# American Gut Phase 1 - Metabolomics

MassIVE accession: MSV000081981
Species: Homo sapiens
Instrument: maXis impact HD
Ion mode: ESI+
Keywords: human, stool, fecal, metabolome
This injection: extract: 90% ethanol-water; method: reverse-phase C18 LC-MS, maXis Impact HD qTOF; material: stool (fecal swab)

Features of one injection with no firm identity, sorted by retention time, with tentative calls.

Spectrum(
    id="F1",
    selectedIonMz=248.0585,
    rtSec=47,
    msms=[(248.0577,25,"precursor"),(242.0688,5),(234.0818,8),(231.1269,6),(231.0512,9),(230.1228,13),(230.0476,100,"C9H12NO4S+ loss of H2O"),(229.0710,10),(222.0435,10,"C7H12NO5S+ loss of C2H2"),(220.8661,6),(212.0942,8),(211.0731,7),(203.0762,6),(202.1227,6),(202.0528,5,"C8H12NO3S+ loss of CH2O2"),(194.0820,8),(190.1073,10),(189.0110,9),(185.1016,7),(184.0672,11),(184.0420,46,"C8H10NO2S+ loss of CH2O2 + H2O"),(182.0360,5),(170.0940,5),(165.0204,4,"C5H9O4S+ loss of C4H5NO"),(160.0940,7),(155.0663,5),(154.0535,9),(144.0663,6),(143.0707,8,"C7H11O3+ loss of C2H3NO2S"),(141.0801,7),(138.0332,5),(130.0507,7),(129.0306,7),(103.0408,5),(100.0721,6),(84.0784,7)]
)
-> Best ion formula, uncertain: C9H14NO5S+. (p = 0.51)

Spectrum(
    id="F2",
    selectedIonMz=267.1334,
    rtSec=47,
    msms=[(267.1369,16),(258.1103,6),(251.1264,6),(249.1236,13,"C13H17N2O3+ loss of H2O"),(241.1172,6,"C11H17N2O4+ loss of C2H2"),(236.0859,10),(235.9954,9),(232.1239,7),(226.0098,6),(222.1297,10),(222.1092,10),(219.0774,7),(209.1025,9),(209.0821,9),(196.0312,7),(194.0910,10),(190.0791,11),(177.1055,10),(169.0950,8),(168.0625,7),(167.0885,6),(166.0847,6,"C9H12NO2+ loss of C4H7NO2"),(152.0546,11),(152.0203,10,"C6H4N2O3+•"),(151.0954,9,"C6H15O4+ loss of C7H4N2"),(140.0444,10),(139.0516,7),(138.0970,6),(133.0532,6),(130.0620,7),(124.0444,10),(123.9853,14),(121.0831,25),(120.0803,100,"C8H10N+ loss of C5H9NO4"),(100.0745,6,"C5H10NO+ loss of C8H9NO3"),(84.0741,9)]
)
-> Best ion formula, uncertain: C13H19N2O4+. Class: Carboxylic acids and derivatives. (p = 0.60)

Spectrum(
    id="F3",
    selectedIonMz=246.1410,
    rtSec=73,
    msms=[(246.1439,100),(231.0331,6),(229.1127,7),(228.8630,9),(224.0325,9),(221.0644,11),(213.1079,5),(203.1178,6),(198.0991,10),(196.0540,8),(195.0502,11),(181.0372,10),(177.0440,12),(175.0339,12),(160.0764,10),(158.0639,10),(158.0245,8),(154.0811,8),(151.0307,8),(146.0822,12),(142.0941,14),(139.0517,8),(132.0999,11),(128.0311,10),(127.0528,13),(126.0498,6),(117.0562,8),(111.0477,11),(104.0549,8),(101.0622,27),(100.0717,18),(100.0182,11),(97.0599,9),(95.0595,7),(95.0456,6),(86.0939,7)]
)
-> Losses from the precursor: NH3 to 229.1127.

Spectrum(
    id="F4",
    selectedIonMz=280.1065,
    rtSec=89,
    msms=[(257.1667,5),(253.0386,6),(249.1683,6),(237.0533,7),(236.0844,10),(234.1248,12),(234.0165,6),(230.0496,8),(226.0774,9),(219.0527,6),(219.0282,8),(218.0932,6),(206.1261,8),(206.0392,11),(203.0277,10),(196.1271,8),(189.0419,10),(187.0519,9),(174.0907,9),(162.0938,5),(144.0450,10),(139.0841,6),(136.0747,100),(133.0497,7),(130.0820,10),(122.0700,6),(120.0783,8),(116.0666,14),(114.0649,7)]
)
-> Losses from the precursor: C3H9NO2 to 189.0419. By mass alone: 122.0700 C6H8N3+, 114.0649 C4H8N3O+.

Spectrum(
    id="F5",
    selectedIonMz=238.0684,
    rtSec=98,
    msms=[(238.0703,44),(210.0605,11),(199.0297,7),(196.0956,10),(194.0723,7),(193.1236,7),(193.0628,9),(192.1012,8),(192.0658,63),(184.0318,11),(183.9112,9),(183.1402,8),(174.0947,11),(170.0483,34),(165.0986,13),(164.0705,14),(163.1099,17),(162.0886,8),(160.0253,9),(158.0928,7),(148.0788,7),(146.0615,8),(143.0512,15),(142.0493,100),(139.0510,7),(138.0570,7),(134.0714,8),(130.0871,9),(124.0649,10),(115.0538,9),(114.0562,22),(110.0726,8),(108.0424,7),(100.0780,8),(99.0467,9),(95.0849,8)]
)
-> By mass alone: 142.0493 C6H8NO3+, 95.0849 C7H11+.

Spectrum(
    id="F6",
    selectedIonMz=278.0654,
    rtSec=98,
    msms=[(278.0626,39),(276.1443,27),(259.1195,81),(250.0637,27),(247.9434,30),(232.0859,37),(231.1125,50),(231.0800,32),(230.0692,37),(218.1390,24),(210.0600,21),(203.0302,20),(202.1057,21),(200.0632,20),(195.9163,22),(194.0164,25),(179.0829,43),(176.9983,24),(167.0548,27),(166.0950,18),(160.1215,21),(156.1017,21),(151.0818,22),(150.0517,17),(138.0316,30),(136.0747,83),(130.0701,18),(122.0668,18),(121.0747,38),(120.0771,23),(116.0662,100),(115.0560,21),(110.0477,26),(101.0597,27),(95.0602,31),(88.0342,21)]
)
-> By mass alone: 101.0597 C5H9O2+, 95.0602 C5H7N2+.

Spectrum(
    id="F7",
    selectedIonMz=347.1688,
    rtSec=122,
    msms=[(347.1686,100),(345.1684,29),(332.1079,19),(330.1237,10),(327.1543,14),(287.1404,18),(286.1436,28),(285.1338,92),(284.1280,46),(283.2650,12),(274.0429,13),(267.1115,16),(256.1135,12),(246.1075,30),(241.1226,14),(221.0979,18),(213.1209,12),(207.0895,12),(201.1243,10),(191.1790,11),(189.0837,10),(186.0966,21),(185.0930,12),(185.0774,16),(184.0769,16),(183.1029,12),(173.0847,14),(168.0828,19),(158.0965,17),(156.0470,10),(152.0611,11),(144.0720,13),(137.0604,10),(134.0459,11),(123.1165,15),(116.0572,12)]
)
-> By mass alone: 158.0965 C11H12N+, 123.1165 C9H15+.

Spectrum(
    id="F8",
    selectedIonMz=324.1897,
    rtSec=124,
    msms=[(322.1935,4),(322.1524,9),(304.1461,7),(267.1866,3),(225.1244,14,"C14H15N3+•"),(210.0707,3),(205.0969,4,"C11H13N2O2+ loss of C5H13NO2"),(199.1391,4),(183.0851,7),(182.0812,69,"C9H12NO3+ loss of C7H14N2O"),(165.0751,11),(164.0708,100,"C9H10NO2+ loss of C7H16N2O2"),(159.0794,4,"C11H11O+ loss of C5H15N3O3"),(136.0753,41,"C8H10NO+ loss of C8H16N2O3"),(126.0919,4),(125.0710,12,"C6H9N2O+ loss of C10H17NO3"),(122.0604,3),(110.0751,3)]
)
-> Best ion formula, uncertain: C16H26N3O4+. (p = 0.76)

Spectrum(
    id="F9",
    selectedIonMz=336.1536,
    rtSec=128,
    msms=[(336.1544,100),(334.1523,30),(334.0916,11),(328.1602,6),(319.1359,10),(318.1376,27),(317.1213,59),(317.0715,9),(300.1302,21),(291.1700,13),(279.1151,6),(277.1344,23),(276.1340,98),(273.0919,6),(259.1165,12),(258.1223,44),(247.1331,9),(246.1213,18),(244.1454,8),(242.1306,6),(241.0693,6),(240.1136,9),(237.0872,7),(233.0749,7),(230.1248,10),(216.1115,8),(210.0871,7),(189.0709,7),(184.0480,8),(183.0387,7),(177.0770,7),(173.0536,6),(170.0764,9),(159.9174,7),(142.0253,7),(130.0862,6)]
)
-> Best ion formula, uncertain: C16H22N3O5+. This scan alone may not settle the call.

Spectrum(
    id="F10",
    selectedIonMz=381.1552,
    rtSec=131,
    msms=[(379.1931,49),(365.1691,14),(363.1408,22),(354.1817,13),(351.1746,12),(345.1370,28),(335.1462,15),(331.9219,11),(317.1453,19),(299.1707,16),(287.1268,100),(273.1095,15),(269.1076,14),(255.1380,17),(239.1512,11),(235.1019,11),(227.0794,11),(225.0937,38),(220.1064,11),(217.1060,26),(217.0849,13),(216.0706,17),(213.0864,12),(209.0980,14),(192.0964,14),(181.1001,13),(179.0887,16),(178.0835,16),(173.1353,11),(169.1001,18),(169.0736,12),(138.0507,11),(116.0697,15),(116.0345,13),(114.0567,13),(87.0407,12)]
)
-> By mass alone: 169.1001 C13H13+, 116.0697 C5H10NO2+, 116.0345 C4H6NO3+.

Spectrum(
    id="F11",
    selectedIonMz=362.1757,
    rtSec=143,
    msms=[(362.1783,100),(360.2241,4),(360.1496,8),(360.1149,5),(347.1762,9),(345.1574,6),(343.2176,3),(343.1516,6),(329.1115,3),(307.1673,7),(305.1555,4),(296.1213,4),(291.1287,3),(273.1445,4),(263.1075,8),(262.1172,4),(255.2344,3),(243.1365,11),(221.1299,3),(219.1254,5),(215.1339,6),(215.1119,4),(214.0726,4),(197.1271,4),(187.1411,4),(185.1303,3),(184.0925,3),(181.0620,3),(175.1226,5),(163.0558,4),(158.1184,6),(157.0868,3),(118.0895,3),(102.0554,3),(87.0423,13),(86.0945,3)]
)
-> By mass alone: 102.0554 C4H8NO2+.

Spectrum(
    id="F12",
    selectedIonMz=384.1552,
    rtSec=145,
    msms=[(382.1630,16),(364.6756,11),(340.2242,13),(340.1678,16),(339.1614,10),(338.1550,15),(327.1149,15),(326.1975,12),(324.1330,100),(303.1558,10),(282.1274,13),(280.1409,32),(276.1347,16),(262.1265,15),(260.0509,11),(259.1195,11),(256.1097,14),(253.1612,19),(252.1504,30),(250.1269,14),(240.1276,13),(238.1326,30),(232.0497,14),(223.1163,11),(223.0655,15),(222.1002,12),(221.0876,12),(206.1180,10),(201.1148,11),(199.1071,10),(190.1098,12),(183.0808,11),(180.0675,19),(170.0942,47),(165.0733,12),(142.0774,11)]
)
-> Losses from the precursor: C2H4O2 to 324.1330, C6H10O5 to 222.1002.

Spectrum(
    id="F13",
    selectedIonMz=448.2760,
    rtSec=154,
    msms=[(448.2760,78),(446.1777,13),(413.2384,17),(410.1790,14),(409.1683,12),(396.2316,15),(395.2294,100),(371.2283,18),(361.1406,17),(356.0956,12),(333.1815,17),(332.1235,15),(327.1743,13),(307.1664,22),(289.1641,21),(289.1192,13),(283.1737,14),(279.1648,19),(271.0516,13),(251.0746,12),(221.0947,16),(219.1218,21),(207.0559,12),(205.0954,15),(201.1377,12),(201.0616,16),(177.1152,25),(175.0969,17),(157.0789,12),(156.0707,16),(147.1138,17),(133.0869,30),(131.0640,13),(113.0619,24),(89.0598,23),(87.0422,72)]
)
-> Losses from the precursor: H2O + NH3 to 413.2384. By mass alone: 89.0598 C4H9O2+. Possible markers: 89.0598 (polyethylene glycol unit).

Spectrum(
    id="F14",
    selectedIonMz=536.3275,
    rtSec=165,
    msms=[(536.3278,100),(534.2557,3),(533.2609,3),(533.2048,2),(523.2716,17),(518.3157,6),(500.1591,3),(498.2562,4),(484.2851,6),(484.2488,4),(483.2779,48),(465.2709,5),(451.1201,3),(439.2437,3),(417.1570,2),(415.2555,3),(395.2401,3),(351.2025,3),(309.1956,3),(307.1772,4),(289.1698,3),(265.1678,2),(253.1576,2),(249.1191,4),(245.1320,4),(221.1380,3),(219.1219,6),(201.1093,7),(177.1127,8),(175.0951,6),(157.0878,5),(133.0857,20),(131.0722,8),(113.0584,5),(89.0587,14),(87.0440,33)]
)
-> Losses from the precursor: H2O to 518.3157. By mass alone: 133.0857 C6H13O3+, 89.0587 C4H9O2+, 87.0440 C4H7O2+. Possible markers: 133.0857 (polyethylene glycol unit), 89.0587 (polyethylene glycol unit).

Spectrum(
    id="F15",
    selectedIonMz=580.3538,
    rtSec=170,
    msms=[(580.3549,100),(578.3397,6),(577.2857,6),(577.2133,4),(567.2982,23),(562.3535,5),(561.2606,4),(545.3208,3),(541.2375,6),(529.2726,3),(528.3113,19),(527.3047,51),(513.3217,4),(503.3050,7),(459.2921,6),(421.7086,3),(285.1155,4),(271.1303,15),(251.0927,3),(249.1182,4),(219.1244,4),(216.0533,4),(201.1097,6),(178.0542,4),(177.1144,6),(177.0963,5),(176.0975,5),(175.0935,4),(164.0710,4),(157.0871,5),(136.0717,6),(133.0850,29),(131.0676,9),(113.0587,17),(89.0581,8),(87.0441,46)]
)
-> By mass alone: 87.0441 C4H7O2+.

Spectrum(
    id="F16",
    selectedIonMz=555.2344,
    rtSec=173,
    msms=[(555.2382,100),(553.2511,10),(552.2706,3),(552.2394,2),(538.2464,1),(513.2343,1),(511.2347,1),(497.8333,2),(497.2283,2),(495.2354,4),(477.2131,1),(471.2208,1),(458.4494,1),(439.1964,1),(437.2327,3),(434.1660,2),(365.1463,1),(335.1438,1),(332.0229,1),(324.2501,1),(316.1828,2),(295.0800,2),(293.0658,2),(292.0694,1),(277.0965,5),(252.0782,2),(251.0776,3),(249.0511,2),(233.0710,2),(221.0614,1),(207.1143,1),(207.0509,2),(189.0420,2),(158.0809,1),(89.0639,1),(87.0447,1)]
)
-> By mass alone: 158.0809 C7H12NO3+, 87.0447 C4H7O2+.
